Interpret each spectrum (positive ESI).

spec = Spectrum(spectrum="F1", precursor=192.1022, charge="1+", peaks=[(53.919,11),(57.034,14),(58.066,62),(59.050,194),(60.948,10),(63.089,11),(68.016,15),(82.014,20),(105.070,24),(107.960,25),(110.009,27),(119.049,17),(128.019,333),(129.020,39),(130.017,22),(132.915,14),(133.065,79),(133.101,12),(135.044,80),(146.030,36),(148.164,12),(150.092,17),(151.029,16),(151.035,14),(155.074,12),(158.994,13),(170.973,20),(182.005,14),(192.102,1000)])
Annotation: Composition C11H14NO2+; not identified further. Another ion of the same compound would help confirm this. (p = 0.96). RT 132 s.

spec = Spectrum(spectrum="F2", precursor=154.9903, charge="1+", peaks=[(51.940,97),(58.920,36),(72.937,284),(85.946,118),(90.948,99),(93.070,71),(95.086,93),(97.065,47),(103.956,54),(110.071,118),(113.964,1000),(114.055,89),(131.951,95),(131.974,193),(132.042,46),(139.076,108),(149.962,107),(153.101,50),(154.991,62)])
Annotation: Reads as inorganic or metal-containing ion. (p = 0.80). RT 135 s.

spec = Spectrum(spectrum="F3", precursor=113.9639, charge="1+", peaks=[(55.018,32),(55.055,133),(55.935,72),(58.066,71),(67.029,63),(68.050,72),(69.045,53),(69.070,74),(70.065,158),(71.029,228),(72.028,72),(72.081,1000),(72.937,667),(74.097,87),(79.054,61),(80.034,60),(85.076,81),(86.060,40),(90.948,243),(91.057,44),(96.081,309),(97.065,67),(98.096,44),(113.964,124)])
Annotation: Probably not a sample metabolite as such: iron adduct ion, FeC2H4NO+. This scan alone may not settle the call. (p = 0.95). RT 136 s.

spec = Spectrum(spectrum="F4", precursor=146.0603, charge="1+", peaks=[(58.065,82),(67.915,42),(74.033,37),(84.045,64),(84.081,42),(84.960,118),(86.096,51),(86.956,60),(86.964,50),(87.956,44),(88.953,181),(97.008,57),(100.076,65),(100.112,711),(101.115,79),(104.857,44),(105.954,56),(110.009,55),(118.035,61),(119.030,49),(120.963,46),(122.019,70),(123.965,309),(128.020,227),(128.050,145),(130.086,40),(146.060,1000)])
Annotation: Neutral losses: H2O to 128.050. Composition C9H8NO+; not identified further. This scan alone may not settle the call. Much of the strong signal is not assigned to this ion. RT 136 s.

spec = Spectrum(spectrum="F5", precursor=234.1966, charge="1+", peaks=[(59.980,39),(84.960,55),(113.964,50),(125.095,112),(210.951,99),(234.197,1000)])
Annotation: Best ion formula, uncertain: C14H24N3+. This scan alone may not settle the call. RT 137 s.

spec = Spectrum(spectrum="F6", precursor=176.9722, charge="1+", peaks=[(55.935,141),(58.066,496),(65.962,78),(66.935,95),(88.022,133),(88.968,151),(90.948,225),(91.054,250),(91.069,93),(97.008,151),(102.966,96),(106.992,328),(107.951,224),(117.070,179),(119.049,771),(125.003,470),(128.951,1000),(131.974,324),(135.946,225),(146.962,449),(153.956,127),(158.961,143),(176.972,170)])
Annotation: Probably not a sample metabolite as such: iron adduct ion, FeC3H7NO4+. (p = 0.95). RT 138 s.

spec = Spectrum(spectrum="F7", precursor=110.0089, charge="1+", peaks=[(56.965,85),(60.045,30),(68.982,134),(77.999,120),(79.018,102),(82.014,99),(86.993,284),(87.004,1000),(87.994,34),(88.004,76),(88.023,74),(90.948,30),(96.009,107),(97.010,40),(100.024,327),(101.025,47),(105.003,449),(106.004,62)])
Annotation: Probably not a sample metabolite as such: magnesium adduct ion, MgC3H4NO2+. (p = 0.94). RT 141 s.

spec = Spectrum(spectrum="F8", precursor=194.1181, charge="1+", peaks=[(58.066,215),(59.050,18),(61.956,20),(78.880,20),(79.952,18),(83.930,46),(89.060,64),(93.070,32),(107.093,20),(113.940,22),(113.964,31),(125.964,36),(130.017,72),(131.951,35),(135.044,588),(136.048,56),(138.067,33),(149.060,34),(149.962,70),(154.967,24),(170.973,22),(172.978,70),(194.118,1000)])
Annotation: Neutral losses: C3H9N to 135.044. Best ion formula, uncertain: C11H16NO2+. (p = 0.66). RT 143 s.
Structure candidates for C11H16NO2 [M]+, most likely first: (3-carboxyphenyl)methyl-trimethylazanium, C[N+](C)(C)Cc1cccc(C(=O)O)c1, p=0.40; (4-carboxyphenyl)methyl-trimethylazanium, C[N+](C)(C)Cc1ccc(C(=O)O)cc1, p=0.05; other, p=0.55

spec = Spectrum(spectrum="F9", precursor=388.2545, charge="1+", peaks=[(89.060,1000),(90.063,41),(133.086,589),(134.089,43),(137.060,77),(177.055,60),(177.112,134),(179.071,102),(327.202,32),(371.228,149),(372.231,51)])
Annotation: Neutral losses: NH3 to 371.228. Peaks explained: 371.228 C16H35O9+, 133.086 C6H13O3+, 89.060 C4H9O2+. Likely Octaethylene glycol, OCCOCCOCCOCCOCCOCCOCCOCCO (C16H34O9, [M+NH4]+). (p = 0.88). RT 144 s.
Structure candidates for C16H34O9 [M+NH4]+, most likely first: Octaethylene glycol, OCCOCCOCCOCCOCCOCCOCCOCCO, p=0.88; other, p=0.12

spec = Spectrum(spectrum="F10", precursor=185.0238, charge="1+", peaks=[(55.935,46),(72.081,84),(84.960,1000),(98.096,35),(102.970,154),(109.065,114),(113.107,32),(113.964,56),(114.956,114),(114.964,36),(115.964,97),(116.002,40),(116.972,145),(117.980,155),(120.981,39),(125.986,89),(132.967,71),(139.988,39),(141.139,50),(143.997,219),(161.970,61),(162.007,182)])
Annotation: Reads as inorganic or metal-containing ion. (p = 0.80). RT 145 s.

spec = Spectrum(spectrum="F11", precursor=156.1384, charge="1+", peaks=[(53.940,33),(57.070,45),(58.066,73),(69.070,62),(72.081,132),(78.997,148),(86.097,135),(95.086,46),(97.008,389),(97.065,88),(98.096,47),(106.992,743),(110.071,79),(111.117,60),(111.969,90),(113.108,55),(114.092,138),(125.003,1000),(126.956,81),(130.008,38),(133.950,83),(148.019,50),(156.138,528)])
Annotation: Neutral losses: C3H6 to 114.092. Best ion formula, uncertain: C9H18NO+. Much of the strong signal is not assigned to this ion. RT 147 s.

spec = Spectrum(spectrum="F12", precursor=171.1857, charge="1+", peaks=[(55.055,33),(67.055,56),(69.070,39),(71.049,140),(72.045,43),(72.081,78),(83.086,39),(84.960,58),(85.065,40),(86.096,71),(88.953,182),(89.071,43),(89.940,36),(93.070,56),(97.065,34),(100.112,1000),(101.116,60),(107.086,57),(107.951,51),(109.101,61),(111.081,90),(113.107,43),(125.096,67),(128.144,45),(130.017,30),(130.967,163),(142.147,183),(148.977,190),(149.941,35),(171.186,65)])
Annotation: Fragment formulas: 100.112 C6H14N+, 86.096 C5H12N+, 72.081 C4H10N+. Likely formula C10H22N2 ([M+H]+, ion C10H23N2+). (p = 0.86). RT 149 s.

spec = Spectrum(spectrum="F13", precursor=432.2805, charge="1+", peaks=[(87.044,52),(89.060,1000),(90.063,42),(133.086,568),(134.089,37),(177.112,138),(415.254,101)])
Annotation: Neutral losses: NH3 to 415.254. Main product ions: 177.112 C8H17O4+, 133.086 C6H13O3+, 89.060 C4H9O2+. Likely Nonaethylene glycol, OCCOCCOCCOCCOCCOCCOCCOCCOCCO (C18H38O10, [M+NH4]+). (p = 0.88). RT 149 s.
Structure candidates for C18H38O10 [M+NH4]+, most likely first: Nonaethylene glycol, OCCOCCOCCOCCOCCOCCOCCOCCOCCO, p=0.88; other, p=0.12

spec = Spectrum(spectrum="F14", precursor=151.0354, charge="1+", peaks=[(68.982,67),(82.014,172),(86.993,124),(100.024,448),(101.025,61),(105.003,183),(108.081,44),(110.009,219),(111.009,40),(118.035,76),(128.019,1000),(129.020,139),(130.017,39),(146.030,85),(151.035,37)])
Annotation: Probably not a sample metabolite as such: magnesium adduct ion, MgC5H7N2O2+. (p = 0.79). RT 150 s.

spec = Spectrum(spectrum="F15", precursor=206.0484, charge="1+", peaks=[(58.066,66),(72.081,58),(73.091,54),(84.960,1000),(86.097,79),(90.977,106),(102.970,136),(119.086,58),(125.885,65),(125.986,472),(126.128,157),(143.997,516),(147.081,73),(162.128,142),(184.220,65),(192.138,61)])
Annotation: Low-mass fragments fit 86.097 C5H12N+, 72.081 C4H10N+, 58.066 C3H8N+. RT 150 s.

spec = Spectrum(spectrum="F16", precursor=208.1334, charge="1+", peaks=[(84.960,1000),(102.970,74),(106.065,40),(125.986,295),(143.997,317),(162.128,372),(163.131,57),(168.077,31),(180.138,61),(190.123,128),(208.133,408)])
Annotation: Neutral losses: H2O to 190.123, CH2O2 to 162.128. Best ion formula, uncertain: C12H18NO2+. The call may need more than this one scan. Much of the strong signal is not assigned to this ion. RT 150 s.

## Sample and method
Sample origin: Homo sapiens
Mass spectrometer: Q Exactive
Study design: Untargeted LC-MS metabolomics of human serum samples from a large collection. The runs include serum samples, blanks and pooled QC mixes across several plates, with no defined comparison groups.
Sample: material: serum
Study: U19 T1000 Serum Untargeted Metabolomics
Keywords: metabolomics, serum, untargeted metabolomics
